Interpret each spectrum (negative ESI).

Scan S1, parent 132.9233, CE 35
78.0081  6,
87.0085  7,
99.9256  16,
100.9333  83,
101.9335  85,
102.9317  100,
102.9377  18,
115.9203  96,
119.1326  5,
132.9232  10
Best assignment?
Reads as inorganic or metal-containing ion. Elutes at 510 s.

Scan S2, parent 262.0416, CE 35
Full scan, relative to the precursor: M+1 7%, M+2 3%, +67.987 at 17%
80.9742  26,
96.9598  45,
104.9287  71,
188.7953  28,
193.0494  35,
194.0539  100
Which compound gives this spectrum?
Reads as inorganic or metal-containing ion. This scan alone may not settle the call. Elutes at 510 s.

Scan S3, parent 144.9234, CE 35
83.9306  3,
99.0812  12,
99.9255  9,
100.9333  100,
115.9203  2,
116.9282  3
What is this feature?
Reads as inorganic or metal-containing ion. The spectrum may be mixed. Elutes at 510 s.

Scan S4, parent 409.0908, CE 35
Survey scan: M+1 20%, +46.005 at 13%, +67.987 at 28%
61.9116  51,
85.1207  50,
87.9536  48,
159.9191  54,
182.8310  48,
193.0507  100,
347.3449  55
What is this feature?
Composition C20H18NaO8-; not identified further. This ion alone may not settle the call. Much of the strong signal is not assigned to this ion. Elutes at 510 s.

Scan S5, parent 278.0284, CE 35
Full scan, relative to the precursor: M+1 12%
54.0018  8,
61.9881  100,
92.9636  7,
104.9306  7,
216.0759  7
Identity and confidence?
Candidate ion formulas, none certain: C5H13NO10P- (score 0.60, explains 48%). Elutes at 510 s.

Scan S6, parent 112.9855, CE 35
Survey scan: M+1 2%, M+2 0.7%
68.9954  100 "CF3- (loss of CO2)",
69.0343  2,
84.9904  4,
112.9854  5 "C2F3O2- precursor"
Annotation?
[M-H]- of C2HF3O2, probably Trifluoroacetic acid, O=C(O)C(F)(F)F. Likely class: Carboxylic acids and derivatives. Elutes at 511 s.
Ranked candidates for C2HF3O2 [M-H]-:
  Trifluoroacetic acid, O=C(O)C(F)(F)F, p=0.81
  something else, p=0.19

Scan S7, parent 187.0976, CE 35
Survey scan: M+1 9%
79.9571  10,
97.0656  18 "C6H9O- (loss of C3H6O3)",
107.0499  11 "C7H7O- (loss of C2H8O3)",
125.0969  100 "C8H13O- (loss of CH2O3)",
176.8179  7,
183.9302  6,
187.0972  30 "C9H15O4- precursor"
Annotation?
[M-H]- of C9H16O4, probably Azelaic acid, O=C(O)CCCCCCCC(=O)O. Likely class: Fatty Acyls. Elutes at 511 s.
Ranked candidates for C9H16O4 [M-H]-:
  Azelaic acid, O=C(O)CCCCCCCC(=O)O, p=0.88
  something else, p=0.12

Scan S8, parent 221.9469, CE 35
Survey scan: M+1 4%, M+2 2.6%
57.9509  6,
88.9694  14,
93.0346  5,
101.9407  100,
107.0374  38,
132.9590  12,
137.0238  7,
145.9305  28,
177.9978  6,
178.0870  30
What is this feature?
Probably not a sample metabolite as such: iron adduct ion, FeC4H6O7-. Elutes at 512 s.

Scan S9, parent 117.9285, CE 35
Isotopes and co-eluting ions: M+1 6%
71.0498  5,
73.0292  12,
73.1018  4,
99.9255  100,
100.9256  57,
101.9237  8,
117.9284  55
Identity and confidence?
Reads as inorganic or metal-containing ion. Elutes at 512 s.

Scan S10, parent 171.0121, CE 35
79.9570  99,
88.8966  5,
102.9566  6,
107.0499  38 "C7H7O- (loss of O2S)",
127.0762  30,
171.0117  100 "C7H7O3S- precursor"
Which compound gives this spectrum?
[M-H]- of C7H8O3S, probably p-Toluenesulfonic acid, Cc1ccc(S(=O)(=O)O)cc1. Likely class: Benzene and substituted derivatives. The spectrum may be mixed. Elutes at 512 s.
Ranked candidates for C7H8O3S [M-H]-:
  p-Toluenesulfonic acid, Cc1ccc(S(=O)(=O)O)cc1, p=0.87
  2-Methylbenzenesulfonic acid, Cc1ccccc1S(=O)(=O)O, p=0.05
  something else, p=0.08

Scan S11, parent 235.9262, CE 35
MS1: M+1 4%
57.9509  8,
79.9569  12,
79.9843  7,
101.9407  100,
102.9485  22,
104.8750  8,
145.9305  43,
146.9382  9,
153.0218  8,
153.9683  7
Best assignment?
Reads as inorganic or metal-containing ion. Elutes at 512 s.

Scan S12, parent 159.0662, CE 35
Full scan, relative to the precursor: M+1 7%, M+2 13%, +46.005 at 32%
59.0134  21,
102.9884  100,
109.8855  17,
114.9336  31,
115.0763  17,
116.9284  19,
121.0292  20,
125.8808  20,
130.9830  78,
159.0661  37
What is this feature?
Tentative composition C7H11O4-. This scan alone may not settle the call. Much of the strong signal is not assigned to this ion. Elutes at 512 s.

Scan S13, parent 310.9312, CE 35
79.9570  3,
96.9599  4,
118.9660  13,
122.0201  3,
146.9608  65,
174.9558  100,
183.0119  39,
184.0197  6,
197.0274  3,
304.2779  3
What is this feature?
Reads as inorganic or metal-containing ion. The spectrum may be mixed. Elutes at 512 s.

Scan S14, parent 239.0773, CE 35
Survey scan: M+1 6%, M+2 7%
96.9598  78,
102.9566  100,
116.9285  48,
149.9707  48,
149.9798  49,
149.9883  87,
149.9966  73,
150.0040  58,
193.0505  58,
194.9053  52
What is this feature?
Tentative composition C8H15O8-. This scan alone may not settle the call. Much of the strong signal is not assigned to this ion. Elutes at 512 s.

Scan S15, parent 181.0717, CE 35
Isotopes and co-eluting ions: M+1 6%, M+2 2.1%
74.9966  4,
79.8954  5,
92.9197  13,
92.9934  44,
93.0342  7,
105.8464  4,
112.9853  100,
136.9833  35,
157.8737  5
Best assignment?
Tentative composition C6H13O6-. Much of the strong signal is not assigned to this ion. Elutes at 513 s.

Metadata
Source: Homo sapiens
Mass spectrometer: Thermo Fusion Tribrid Orbitrap
Sample: clinical group: ulcerative colitis; material: colon biopsy; treatment: before FMT-AID; chromatography: Reversed phase; ACQUITY UPLC CSH C18 (100 x 1 mm, 1.7 um); sample source: Biopsy; factor: Pre-FMT
Dataset: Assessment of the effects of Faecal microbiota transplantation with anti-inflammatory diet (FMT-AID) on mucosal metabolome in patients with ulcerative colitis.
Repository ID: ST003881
